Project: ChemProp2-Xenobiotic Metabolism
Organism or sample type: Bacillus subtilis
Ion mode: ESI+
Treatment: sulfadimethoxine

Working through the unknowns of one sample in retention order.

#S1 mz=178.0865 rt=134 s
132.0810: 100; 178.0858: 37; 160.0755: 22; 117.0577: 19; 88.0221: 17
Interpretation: Ion C10H12NO2+, likely [M+H]+ of C10H11NO2; structure open. (p = 0.82).
Peak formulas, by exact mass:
- 117.0577 = C8H7N+•
- 132.0810 = C9H10N+ (CH2O2 lost)
- 160.0755 = C10H10NO+ (H2O lost)
- 178.0858 = C10H12NO2+ precursor

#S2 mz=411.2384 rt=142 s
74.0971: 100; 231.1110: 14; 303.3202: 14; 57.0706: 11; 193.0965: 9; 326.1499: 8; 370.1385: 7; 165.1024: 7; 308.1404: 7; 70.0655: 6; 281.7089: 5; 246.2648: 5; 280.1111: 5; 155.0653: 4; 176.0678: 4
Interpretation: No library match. No formula scored well. Low-mass fragments fit 165.1024 C9H13N2O+, 70.0655 C4H8N+.

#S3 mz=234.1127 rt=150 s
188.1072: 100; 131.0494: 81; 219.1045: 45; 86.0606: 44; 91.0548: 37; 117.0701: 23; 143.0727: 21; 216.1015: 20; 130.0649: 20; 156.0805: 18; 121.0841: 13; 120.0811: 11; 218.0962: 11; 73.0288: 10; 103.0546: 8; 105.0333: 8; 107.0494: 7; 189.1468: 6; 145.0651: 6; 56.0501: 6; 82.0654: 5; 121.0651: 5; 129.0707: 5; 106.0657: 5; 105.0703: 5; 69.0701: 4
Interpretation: Ion C13H16NO3+, likely [M+H]+ of C13H15NO3; structure open. (p = 0.85).
Peak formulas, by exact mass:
- 56.0501 = C3H6N+
- 69.0701 = C5H9+
- 73.0288 = C3H5O2+
- 82.0654 = C5H8N+
- 86.0606 = C4H8NO+
- 91.0548 = C7H7+
- 103.0546 = C8H7+
- 105.0333 = C7H5O+
- 105.0703 = C8H9+
- 106.0657 = C7H8N+
- 107.0494 = C7H7O+
- 117.0701 = C9H9+
- 120.0811 = C8H10N+
- 121.0651 = C8H9O+
- 129.0707 = C10H9+
- 130.0649 = C9H8N+
- 131.0494 = C9H7O+
- 143.0727 = C10H9N+•
- 145.0651 = C10H9O+ (C3H7NO2 lost)
- 156.0805 = C11H10N+ (C2H6O3 lost)
- 188.1072 = C12H14NO+ (CH2O2 lost)
- 216.1015 = C13H14NO2+ (H2O lost)

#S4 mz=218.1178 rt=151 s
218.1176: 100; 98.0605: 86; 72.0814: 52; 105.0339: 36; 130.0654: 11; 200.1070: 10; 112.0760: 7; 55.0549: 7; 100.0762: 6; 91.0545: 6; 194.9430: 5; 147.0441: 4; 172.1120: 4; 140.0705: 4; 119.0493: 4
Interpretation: Tentatively [(2R,3S)-3-phenyloxiran-2-yl]-pyrrolidin-1-ylmethanone, O=C(C1OC1c1ccccc1)N1CCCC1 (C13H15NO2, [M+H]+). (p = 0.67).
Peak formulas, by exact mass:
- 55.0549 = C4H7+
- 72.0814 = C4H10N+
- 91.0545 = C7H7+
- 98.0605 = C5H8NO+
- 100.0762 = C5H10NO+
- 105.0339 = C7H5O+
- 112.0760 = C6H10NO+
- 119.0493 = C8H7O+ (C5H9NO lost)
- 130.0654 = C9H8N+ (C4H8O2 lost)
- 140.0705 = C7H10NO2+ (C6H6 lost)
- 147.0441 = C9H7O2+ (C4H9N lost)
- 172.1120 = C12H14N+ (CH2O2 lost)
- 200.1070 = C13H14NO+ (H2O lost)
- 218.1176 = C13H16NO2+ precursor
Candidates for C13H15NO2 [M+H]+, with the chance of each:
- [(2R,3S)-3-phenyloxiran-2-yl]-pyrrolidin-1-ylmethanone, O=C(C1OC1c1ccccc1)N1CCCC1 67%
- something else 33%

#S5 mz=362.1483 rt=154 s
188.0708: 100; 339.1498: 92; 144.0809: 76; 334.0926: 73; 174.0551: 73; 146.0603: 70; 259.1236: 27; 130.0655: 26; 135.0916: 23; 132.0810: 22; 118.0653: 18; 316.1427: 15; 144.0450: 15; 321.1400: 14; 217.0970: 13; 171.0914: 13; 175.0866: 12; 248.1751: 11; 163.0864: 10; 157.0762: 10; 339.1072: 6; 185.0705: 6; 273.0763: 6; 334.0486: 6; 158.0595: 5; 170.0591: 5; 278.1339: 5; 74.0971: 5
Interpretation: Ion C19H21N3NaO3+, likely [M+Na]+ of C19H21N3O3; structure open. Another ion of the same compound would help confirm this. (p = 0.76).
Peak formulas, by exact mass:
- 74.0971 = C4H12N+
- 118.0653 = C8H8N+
- 130.0655 = C9H8N+
- 132.0810 = C9H10N+
- 135.0916 = C8H11N2+
- 144.0450 = C9H6NO+
- 144.0809 = C10H10N+
- 146.0603 = C9H8NO+
- 157.0762 = C10H9N2+
- 158.0595 = C10H8NO+
- 163.0864 = C9H11N2O+
- 171.0914 = C11H11N2+
- 174.0551 = C10H8NO2+
- 175.0866 = C10H11N2O+
- 185.0705 = C11H9N2O+
- 188.0708 = C11H10NO2+
- 217.0970 = C12H13N2O2+
- 259.1236 = C18H15N2+
- 316.1427 = C18H19N3NaO+ (CH2O2 lost)

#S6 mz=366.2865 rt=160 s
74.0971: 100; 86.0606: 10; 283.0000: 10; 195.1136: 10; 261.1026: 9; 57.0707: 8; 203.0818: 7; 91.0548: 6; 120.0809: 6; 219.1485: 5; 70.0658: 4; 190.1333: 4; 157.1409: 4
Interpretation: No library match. No formula scored well. Low-mass fragments fit 120.0809 C8H10N+, 91.0548 C7H7+, 86.0606 C4H8NO+.

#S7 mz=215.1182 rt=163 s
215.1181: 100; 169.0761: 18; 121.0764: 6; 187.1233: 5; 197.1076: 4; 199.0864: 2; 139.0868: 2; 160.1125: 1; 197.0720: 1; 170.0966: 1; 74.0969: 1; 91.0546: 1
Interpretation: Ion formula C13H15N2O+; adduct and structure open. A better scan would help confirm this. (p = 0.96).
Peak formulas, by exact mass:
- 91.0546 = C7H7+
- 121.0764 = C7H9N2+ (C6H6O lost)
- 139.0868 = C7H11N2O+ (C6H4 lost)
- 160.1125 = C11H14N+ (C2HNO lost)
- 169.0761 = C11H9N2+ (C2H6O lost)
- 170.0966 = C12H12N+ (CH3NO lost)
- 187.1233 = C12H15N2+ (CO lost)
- 197.1076 = C13H13N2+ (H2O lost)
- 199.0864 = C12H11N2O+ (CH4 lost)
- 215.1181 = C13H15N2O+ precursor

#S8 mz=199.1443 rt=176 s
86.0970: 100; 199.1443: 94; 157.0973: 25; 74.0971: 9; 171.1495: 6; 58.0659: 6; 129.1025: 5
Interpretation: Ion C10H19N2O2+, likely [M+H]+ of C10H18N2O2; structure open. (p = 0.71).
Peak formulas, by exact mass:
- 58.0659 = C3H8N+
- 74.0971 = C4H12N+
- 86.0970 = C5H12N+
- 129.1025 = C6H13N2O+ (C4H6O lost)
- 157.0973 = C7H13N2O2+ (C3H6 lost)
- 171.1495 = C9H19N2O+ (CO lost)
- 199.1443 = C10H19N2O2+ precursor

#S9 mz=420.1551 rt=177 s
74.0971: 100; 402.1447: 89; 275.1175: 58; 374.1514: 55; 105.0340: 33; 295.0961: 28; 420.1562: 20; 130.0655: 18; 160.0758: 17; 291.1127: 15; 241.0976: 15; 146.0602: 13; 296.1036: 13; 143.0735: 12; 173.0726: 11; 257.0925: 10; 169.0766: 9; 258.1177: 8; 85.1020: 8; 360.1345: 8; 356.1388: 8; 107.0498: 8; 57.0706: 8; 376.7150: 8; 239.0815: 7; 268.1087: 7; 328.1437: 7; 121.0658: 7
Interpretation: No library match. No formula scored well. Mass differences fit H2O to 402.1447, C5H7NO3 to 291.1127. Low-mass fragments fit 169.0766 C11H9N2+, 160.0758 C10H10NO+, 130.0655 C9H8N+, 107.0498 C7H7O+. Possible markers: 130.0655 (indole methylene).

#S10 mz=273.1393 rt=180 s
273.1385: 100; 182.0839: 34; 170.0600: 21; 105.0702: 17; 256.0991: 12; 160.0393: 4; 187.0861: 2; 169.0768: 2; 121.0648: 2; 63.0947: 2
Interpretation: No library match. No formula scored well. Low-mass fragments fit 169.0768 C11H9N2+, 105.0702 C8H9+.

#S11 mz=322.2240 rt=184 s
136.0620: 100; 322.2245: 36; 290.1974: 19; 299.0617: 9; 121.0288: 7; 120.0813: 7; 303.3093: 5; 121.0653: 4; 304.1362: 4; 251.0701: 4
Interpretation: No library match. Ranked ion formulas (unconfirmed): C16H28N5O2+ 0.44. Mass differences fit CH4O to 290.1974. Low-mass fragments fit 136.0620 C5H6N5+, 120.0813 C8H10N+. Possible markers: 136.0620 (protonated adenine).

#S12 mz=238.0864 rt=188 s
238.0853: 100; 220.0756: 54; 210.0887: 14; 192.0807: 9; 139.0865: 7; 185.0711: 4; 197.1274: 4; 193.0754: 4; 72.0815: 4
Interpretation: Tentative composition C15H12NO2+. Another ion of the same compound would help confirm this. (p = 0.86).
Peak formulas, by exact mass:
- 192.0807 = C14H10N+ (CH2O2 lost)
- 220.0756 = C15H10NO+ (H2O lost)
- 238.0853 = C15H12NO2+ precursor

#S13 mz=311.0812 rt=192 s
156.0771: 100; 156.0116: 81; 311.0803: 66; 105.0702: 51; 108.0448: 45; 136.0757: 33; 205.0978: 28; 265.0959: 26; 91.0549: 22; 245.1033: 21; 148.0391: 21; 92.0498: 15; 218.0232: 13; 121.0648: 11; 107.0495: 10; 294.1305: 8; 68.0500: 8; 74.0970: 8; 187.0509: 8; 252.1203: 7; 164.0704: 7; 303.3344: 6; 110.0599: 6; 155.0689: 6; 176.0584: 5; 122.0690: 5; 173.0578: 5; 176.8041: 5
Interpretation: [M+H]+ of C12H14N4O4S; a weak lead is Sulfadimethoxine, COc1cc(NS(=O)(=O)c2ccc(N)cc2)nc(OC)n1 or something close to it. (p = 0.69).
Peak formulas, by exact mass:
- 68.0500 = C4H6N+
- 91.0549 = C7H7+
- 92.0498 = C6H6N+
- 105.0702 = C8H9+
- 107.0495 = C7H7O+
- 108.0448 = C6H6NO+
- 110.0599 = C6H8NO+
- 121.0648 = C8H9O+
- 136.0757 = C8H10NO+
- 148.0391 = C8H6NO2+
- 156.0116 = C6H6NO2S+
- 156.0771 = C6H10N3O2+
- 164.0704 = C9H10NO2+
- 205.0978 = C11H13N2O2+
- 218.0232 = C6H8N3O4S+ (C6H7N lost)
- 245.1033 = C12H13N4O2+ (H2O2S lost)
- 311.0803 = C12H15N4O4S+ precursor
Candidates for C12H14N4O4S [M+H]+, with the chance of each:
- Sulfadimethoxine, COc1cc(NS(=O)(=O)c2ccc(N)cc2)nc(OC)n1 18%
- sulphamoprine, COc1cc(OC)nc(NS(=O)(=O)c2ccc(N)cc2)n1 9%
- Sulfadoxine, COc1ncnc(NS(=O)(=O)c2ccc(N)cc2)c1OC 4%
- something else 69%

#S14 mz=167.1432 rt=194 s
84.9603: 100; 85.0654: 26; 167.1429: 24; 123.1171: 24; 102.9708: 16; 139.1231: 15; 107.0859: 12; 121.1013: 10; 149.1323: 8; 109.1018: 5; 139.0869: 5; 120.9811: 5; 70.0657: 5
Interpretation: Ion formula C11H19O+; adduct and structure open. Some main peaks are unassigned, so the spectrum may be mixed.

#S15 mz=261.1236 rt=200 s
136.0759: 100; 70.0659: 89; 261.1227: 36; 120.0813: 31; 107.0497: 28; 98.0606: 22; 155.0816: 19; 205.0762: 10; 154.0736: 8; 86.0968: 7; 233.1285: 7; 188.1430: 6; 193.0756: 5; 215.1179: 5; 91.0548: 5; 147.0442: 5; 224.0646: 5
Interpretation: Likely cyclo(tyrosyl-prolyl), O=C1NC(Cc2ccc(O)cc2)C(=O)N2CCCC12 or a close isomer (C14H16N2O3, [M+H]+). Likely class: Carboxylic acids and derivatives. (p = 0.85).
Peak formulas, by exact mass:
- 70.0659 = C4H8N+
- 86.0968 = C5H12N+
- 91.0548 = C7H7+
- 98.0606 = C5H8NO+
- 107.0497 = C7H7O+
- 120.0813 = C8H10N+
- 136.0759 = C8H10NO+
- 147.0442 = C9H7O2+
- 155.0816 = C7H11N2O2+
- 193.0756 = C13H9N2+ (CH8O3 lost)
- 215.1179 = C13H15N2O+ (CH2O2 lost)
- 233.1285 = C13H17N2O2+ (CO lost)
- 261.1227 = C14H17N2O3+ precursor
Candidates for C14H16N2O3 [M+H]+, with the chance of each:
- cyclo(tyrosyl-prolyl), O=C1NC(Cc2ccc(O)cc2)C(=O)N2CCCC12 85%
- something else 15%

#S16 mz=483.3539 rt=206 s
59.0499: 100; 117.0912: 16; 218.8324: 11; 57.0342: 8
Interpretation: Likely PPG (8), CC(O)COC(C)COC(C)COC(C)COC(C)COC(C)COC(C)COC(C)CO or a close isomer (C24H50O9, [M+H]+). Likely class: Organooxygen compounds. (p = 0.77).
Peak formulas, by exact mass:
- 57.0342 = C3H5O+
- 59.0499 = C3H7O+
- 117.0912 = C6H13O2+
Candidates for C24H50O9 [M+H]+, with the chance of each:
- PPG (8), CC(O)COC(C)COC(C)COC(C)COC(C)COC(C)COC(C)COC(C)CO 42%
- CC(O)COC(C)COC(C)COC(C)COCC(C)OCC(C)OCC(C)OCC(C)O 6%
- something else 52%

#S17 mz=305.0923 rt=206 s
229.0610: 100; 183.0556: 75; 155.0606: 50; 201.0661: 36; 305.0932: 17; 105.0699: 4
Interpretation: [M+H]+ of C18H12N2O3; a weak lead is O=C(c1ccc(O)cc1)c1nccc2c1[nH]c1ccc(O)cc12 or something close to it. (p = 0.51).
Peak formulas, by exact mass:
- 155.0606 = C10H7N2+
- 183.0556 = C11H7N2O+
- 201.0661 = C11H9N2O2+
- 229.0610 = C12H9N2O3+ (C6H4 lost)
- 305.0932 = C18H13N2O3+ precursor
Candidates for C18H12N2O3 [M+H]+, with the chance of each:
- O=C(c1ccc(O)cc1)c1nccc2c1[nH]c1ccc(O)cc12 27%
- 1-(4-hydroxybenzoyl)-2,9-dihydropyrido[3,4-b]indol-7-one, O=C(c1ccc(O)cc1)c1[nH]ccc2c1[nH]c1cc(=O)ccc12 7%
- O=C(c1ccc(O)cc1)c1nc(O)cc2c1[nH]c1ccccc12 (in silico) 4%
- something else 62%

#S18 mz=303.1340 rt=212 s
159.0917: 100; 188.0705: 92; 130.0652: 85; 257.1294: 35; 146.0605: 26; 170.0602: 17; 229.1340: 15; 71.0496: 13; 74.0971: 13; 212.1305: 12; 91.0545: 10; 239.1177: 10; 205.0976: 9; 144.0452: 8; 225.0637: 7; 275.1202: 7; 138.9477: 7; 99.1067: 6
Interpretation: [M+H]+ of C16H18N2O4; a weak lead is 3-(1H-indol-3-yl)-2-(5-oxopentanoylamino)propanoic acid, O=CCCCC(=O)NC(Cc1c[nH]c2ccccc12)C(=O)O or something close to it. Likely class: Carboxylic acids and derivatives. (p = 0.51).
Peak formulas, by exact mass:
- 71.0496 = C4H7O+
- 74.0971 = C4H12N+
- 91.0545 = C7H7+
- 130.0652 = C9H8N+
- 144.0452 = C9H6NO+
- 146.0605 = C9H8NO+
- 159.0917 = C10H11N2+
- 170.0602 = C11H8NO+
- 188.0705 = C11H10NO2+
- 205.0976 = C11H13N2O2+ (C5H6O2 lost)
- 212.1305 = C14H16N2+•
- 229.1340 = C14H17N2O+ (C2H2O3 lost)
- 239.1177 = C15H15N2O+ (CH2O2 + H2O lost)
- 257.1294 = C15H17N2O2+ (CH2O2 lost)

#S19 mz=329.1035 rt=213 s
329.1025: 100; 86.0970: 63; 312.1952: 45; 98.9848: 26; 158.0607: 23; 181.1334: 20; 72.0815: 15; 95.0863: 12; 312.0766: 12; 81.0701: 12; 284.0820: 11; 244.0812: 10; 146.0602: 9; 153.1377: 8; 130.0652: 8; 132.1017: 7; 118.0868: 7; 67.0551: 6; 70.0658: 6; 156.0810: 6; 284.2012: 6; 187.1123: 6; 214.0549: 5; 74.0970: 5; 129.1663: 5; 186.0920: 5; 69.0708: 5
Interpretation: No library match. No formula scored well. Mass differences fit NH3 to 312.0766, CH3NO to 284.0820. Low-mass fragments fit 156.0810 C11H10N+, 130.0652 C9H8N+, 118.0868 C5H12NO2+, 86.0970 C5H12N+, 81.0701 C6H9+, 74.0970 C4H12N+. Possible markers: 86.0970 (leucine or isoleucine immonium).
